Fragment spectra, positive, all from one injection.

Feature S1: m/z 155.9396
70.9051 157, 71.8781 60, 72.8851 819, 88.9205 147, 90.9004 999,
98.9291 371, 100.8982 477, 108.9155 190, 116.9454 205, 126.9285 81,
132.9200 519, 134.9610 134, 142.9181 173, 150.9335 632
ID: Reads as inorganic or metal-containing ion. Confidence 0.80. Eluted at 0.0 min.

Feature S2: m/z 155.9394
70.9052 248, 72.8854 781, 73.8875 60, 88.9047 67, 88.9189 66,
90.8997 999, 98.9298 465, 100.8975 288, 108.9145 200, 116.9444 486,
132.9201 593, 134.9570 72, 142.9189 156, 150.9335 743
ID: Reads as inorganic or metal-containing ion. Confidence 0.80. Eluted at 0.1 min.

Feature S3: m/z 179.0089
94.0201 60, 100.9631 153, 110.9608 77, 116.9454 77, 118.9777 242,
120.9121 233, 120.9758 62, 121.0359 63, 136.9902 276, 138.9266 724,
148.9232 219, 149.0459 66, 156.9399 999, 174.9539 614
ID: Reads as inorganic or metal-containing ion. Confidence 0.80. Eluted at 0.2 min.

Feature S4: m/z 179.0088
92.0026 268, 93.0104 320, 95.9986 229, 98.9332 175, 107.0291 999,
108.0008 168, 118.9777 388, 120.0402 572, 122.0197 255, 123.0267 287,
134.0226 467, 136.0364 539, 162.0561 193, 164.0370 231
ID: Reads as inorganic or metal-containing ion. This scan alone may not settle the call. Confidence 0.78. Eluted at 0.4 min.

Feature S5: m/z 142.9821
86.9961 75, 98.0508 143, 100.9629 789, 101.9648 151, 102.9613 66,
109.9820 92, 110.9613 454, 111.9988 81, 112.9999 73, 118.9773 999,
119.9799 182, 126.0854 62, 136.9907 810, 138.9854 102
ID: Reads as inorganic or metal-containing ion. Confidence 0.80. Eluted at 0.4 min.

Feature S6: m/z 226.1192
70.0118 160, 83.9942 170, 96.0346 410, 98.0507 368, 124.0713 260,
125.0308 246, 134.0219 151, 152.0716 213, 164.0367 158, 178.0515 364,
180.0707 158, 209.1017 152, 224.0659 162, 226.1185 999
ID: Best ion formula, uncertain: C10H16N3O3+. Much of the strong signal is not assigned to this ion. Eluted at 0.5 min.

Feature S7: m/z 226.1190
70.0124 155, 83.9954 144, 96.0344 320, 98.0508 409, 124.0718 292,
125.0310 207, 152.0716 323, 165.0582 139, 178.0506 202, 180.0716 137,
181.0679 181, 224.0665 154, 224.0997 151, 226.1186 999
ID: Best ion formula, uncertain: C10H16N3O3+. Much of the strong signal is not assigned to this ion. Eluted at 0.5 min.

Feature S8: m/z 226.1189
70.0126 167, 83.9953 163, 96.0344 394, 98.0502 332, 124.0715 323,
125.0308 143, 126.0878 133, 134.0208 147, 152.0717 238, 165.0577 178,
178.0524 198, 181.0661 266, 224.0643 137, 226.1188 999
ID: Best ion formula, uncertain: C10H16N3O3+. Eluted at 0.5 min.

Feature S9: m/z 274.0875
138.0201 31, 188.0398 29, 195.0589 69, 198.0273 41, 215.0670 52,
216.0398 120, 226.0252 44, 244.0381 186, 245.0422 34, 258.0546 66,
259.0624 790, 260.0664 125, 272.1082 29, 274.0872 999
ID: Candidate ion formulas, none certain: C18H12NO2+ 0.68. If right, neutral C18H11NO2, [M+H]+. Eluted at 0.7 min.

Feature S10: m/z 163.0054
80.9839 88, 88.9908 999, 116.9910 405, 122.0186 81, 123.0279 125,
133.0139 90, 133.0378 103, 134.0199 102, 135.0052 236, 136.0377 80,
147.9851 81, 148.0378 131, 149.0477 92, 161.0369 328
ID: Reads as metal adduct ion. Confidence 0.52. Eluted at 0.7 min.

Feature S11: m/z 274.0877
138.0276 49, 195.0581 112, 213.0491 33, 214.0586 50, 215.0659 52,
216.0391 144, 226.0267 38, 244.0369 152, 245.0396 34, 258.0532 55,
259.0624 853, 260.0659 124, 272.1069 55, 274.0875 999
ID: Candidate ion formulas, none certain: C10H16N3O4S+ 0.28. Eluted at 0.7 min.

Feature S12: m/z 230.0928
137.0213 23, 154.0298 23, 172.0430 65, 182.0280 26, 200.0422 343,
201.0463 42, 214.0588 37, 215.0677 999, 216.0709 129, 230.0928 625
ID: Best ion formula, uncertain: C12H12N3O2+. Confidence 0.66. Eluted at 0.8 min.
Assigned peaks: m/z 215.0677 C11H9N3O2+•; m/z 230.0928 C12H12N3O2+ precursor

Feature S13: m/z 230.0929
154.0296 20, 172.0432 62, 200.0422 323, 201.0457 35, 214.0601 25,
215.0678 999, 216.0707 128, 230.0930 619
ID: Best ion formula, uncertain: C12H12N3O2+. Confidence 0.66. Eluted at 0.8 min.
Assigned peaks: m/z 215.0678 C11H9N3O2+•; m/z 230.0930 C12H12N3O2+ precursor

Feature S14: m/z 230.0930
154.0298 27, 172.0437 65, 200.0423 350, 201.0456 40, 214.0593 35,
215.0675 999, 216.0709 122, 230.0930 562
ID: Best ion formula, uncertain: C12H12N3O2+. Confidence 0.66. Eluted at 0.9 min.
Assigned peaks: m/z 215.0675 C11H9N3O2+•; m/z 230.0930 C12H12N3O2+ precursor

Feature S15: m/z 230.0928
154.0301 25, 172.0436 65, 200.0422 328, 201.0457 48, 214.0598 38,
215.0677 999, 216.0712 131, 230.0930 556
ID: Best ion formula, uncertain: C12H12N3O2+. Confidence 0.66. Eluted at 0.9 min.
Assigned peaks: m/z 215.0677 C11H9N3O2+•; m/z 230.0930 C12H12N3O2+ precursor

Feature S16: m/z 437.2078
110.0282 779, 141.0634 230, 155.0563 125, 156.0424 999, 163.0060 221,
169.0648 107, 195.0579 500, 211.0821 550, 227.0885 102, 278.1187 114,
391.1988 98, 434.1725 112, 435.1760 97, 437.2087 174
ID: Candidate ion formulas, none certain: C17H33N4O7S+ 0.12. Eluted at 1.0 min.

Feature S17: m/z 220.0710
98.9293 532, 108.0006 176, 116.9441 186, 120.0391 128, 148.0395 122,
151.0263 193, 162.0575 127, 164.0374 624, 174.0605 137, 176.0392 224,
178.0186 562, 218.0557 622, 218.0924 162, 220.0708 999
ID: Ion C10H10N3O3+, likely [M+H]+ of C10H9N3O3; structure open. Much of the strong signal is not assigned to this ion. Eluted at 1.0 min.

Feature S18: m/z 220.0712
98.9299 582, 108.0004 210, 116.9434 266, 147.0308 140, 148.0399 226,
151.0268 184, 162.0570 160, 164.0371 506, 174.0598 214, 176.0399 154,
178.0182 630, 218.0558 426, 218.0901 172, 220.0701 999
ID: Ion C10H10N3O3+, likely [M+H]+ of C10H9N3O3; structure open. Much of the strong signal is not assigned to this ion. Eluted at 1.0 min.

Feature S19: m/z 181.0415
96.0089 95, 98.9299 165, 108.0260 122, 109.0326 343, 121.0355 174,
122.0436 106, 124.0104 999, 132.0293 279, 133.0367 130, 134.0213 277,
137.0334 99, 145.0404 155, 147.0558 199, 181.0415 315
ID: Mass differences fit CH4S to 133.0367. Eluted at 1.0 min.

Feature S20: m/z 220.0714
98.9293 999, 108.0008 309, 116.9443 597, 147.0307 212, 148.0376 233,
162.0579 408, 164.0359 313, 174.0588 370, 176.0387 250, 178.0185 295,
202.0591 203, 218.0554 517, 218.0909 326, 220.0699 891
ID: Ion C10H10N3O3+, likely [M+H]+ of C10H9N3O3; structure open. Much of the strong signal is not assigned to this ion. Eluted at 1.1 min.

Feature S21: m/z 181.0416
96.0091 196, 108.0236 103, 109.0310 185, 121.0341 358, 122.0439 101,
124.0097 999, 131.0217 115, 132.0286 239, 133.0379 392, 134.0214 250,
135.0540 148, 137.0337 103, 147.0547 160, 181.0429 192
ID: Mass differences fit CH4S to 133.0379. Eluted at 1.1 min.

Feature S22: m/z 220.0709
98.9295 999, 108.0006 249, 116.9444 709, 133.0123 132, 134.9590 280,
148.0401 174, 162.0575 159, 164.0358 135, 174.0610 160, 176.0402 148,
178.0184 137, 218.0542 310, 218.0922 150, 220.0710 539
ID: Ion C10H10N3O3+, likely [M+H]+ of C10H9N3O3; structure open. Much of the strong signal is not assigned to this ion. Eluted at 1.1 min.

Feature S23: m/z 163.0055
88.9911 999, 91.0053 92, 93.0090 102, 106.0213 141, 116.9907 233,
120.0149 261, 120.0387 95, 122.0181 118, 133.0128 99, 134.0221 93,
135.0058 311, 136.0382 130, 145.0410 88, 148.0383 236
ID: Reads as metal adduct ion. Confidence 0.54. Eluted at 1.3 min.

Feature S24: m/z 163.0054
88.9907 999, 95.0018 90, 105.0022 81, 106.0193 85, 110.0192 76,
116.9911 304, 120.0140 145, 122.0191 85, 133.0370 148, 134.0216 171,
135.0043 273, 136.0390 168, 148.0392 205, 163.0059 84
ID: Reads as metal adduct ion. Confidence 0.54. Eluted at 1.3 min.

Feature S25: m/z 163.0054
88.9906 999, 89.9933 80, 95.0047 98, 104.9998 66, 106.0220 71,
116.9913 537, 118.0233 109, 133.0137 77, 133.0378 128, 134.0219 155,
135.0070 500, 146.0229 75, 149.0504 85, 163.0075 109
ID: Reads as metal adduct ion. Confidence 0.52. Eluted at 1.3 min.

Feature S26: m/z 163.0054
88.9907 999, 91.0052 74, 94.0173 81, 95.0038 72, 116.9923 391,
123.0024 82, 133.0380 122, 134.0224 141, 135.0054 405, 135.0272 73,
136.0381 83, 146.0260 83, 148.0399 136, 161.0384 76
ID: Reads as metal adduct ion. Confidence 0.52. Eluted at 1.4 min.

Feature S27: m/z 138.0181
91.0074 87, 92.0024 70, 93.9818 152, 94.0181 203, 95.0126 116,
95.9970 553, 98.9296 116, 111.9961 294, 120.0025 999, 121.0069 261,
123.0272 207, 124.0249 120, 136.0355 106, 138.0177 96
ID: Mass differences fit HNCO to 95.0126. By mass alone: 95.0126 C5H3O2+. Eluted at 1.4 min.

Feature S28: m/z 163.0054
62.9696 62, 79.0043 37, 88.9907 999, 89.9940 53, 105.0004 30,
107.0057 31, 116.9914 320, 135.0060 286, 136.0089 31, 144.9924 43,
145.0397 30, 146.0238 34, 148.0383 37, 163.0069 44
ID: Reads as metal adduct ion. Confidence 0.52. Eluted at 1.8 min.

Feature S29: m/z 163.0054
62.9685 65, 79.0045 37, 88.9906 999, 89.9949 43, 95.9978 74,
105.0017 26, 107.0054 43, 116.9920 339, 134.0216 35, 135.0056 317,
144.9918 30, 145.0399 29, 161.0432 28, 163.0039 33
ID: Reads as metal adduct ion. Confidence 0.52. Eluted at 1.9 min.

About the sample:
Instrument: impact HD
Material: ground coffee culture extract
Time: day 1
Run type: medium control
Extract: 50% methanol in water
Project: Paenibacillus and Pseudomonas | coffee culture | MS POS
